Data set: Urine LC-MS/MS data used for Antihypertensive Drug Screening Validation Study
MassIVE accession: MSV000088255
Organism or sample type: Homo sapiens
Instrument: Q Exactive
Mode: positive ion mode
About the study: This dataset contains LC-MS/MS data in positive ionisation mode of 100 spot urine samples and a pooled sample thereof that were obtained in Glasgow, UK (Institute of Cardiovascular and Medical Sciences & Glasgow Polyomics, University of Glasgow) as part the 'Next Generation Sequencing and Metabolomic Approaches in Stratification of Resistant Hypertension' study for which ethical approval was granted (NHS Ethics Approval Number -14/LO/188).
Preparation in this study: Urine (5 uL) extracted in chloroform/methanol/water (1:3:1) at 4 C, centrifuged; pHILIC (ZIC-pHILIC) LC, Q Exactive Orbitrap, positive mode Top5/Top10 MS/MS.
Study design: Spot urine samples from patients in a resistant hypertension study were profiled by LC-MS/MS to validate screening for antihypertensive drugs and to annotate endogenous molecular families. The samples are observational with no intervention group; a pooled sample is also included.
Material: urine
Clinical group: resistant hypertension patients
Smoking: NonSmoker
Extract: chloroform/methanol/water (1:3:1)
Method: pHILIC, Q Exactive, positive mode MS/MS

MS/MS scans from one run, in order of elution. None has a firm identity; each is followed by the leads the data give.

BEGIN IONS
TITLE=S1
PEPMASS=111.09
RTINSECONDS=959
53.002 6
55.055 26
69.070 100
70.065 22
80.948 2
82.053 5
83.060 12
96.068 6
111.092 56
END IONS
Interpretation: Fragments with one fitting formula: 83.060 C4H7N2+, 70.065 C4H8N+, 69.070 C5H9+. Possible markers: 70.065 (proline immonium).

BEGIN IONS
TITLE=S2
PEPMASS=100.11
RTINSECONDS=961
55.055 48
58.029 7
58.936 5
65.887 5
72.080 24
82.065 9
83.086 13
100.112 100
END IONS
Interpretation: Fragments with one fitting formula: 72.080 C4H10N+.

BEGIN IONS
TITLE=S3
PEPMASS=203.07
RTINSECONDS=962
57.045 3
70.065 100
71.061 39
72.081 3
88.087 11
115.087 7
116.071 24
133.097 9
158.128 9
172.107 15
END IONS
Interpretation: Fragments with one fitting formula: 115.087 C5H11N2O+, 88.087 C3H10N3+, 71.061 C3H7N2+, 70.065 C4H8N+. Possible markers: 70.065 (proline immonium).

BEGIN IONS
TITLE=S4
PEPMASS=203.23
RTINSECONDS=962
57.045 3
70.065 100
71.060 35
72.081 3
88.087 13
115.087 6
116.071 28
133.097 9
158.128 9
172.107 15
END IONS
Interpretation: No confident match or formula.

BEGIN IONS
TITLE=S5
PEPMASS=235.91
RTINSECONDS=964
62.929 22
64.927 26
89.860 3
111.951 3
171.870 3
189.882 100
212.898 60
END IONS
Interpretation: Likely inorganic or metal-containing ion. Confidence 0.80.

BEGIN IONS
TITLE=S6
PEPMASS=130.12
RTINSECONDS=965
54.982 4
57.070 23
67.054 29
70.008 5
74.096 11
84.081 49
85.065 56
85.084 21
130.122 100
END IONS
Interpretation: Fragments with one fitting formula: 84.081 C5H10N+, 74.096 C4H12N+. Possible markers: 84.081 (lysine or pipecolate immonium).

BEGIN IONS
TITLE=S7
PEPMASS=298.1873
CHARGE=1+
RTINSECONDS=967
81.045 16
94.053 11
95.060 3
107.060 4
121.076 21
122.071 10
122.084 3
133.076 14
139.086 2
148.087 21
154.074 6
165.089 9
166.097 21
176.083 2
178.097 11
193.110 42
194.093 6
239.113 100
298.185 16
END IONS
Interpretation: Fragments with one fitting formula: 148.087 C8H10N3+, 133.076 C8H9N2+, 122.071 C6H8N3+, 121.076 C7H9N2+, 81.045 C4H5N2+.

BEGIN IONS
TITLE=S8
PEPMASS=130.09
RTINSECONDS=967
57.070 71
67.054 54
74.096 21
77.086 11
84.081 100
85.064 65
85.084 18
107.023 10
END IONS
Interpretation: No annotation.

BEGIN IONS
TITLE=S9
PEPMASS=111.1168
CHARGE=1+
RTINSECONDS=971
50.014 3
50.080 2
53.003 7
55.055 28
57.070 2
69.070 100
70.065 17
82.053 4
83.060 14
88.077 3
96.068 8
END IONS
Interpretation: Fragments with one fitting formula: 69.070 C5H9+, 55.055 C4H7+.

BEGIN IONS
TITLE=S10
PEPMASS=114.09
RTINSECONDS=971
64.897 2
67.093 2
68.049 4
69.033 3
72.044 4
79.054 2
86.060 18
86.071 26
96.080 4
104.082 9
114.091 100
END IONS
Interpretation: Fragments with one fitting formula: 86.071 C3H8N3+, 86.060 C4H8NO+, 72.044 C3H6NO+, 69.033 C4H5O+, 68.049 C4H6N+.

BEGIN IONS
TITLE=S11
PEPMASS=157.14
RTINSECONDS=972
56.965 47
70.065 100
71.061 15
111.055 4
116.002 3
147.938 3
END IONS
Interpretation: Not annotated.

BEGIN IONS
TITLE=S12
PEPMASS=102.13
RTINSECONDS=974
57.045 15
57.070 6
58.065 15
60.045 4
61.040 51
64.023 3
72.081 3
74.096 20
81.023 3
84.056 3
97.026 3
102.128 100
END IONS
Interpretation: Fragments with one fitting formula: 58.065 C3H8N+.

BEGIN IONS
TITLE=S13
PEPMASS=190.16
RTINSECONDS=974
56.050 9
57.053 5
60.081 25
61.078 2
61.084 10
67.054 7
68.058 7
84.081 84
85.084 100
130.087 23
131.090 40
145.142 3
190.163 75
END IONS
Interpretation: Fragments with one fitting formula: 84.081 C5H10N+, 67.054 C5H7+, 60.081 C3H10N+, 56.050 C3H6N+. Possible markers: 84.081 (lysine or pipecolate immonium).

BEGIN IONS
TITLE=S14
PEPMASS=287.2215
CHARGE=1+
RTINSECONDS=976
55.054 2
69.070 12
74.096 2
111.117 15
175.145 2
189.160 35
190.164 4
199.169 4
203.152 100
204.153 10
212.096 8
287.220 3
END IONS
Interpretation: Fragments with one fitting formula: 111.117 C8H15+, 69.070 C5H9+.

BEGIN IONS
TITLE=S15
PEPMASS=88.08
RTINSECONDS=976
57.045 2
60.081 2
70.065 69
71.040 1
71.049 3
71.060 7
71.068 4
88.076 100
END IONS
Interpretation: Unassigned.
